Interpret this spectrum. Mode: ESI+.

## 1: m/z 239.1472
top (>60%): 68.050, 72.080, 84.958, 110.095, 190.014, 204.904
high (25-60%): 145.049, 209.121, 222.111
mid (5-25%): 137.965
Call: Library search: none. No confident formula. Retention 10.0 min.

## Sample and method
Species: Homo sapiens
Instrument: 6540 Q-TOF LC/MS
Time: 16 h
Treatment: IL-12/IL-18 cytokines
Material: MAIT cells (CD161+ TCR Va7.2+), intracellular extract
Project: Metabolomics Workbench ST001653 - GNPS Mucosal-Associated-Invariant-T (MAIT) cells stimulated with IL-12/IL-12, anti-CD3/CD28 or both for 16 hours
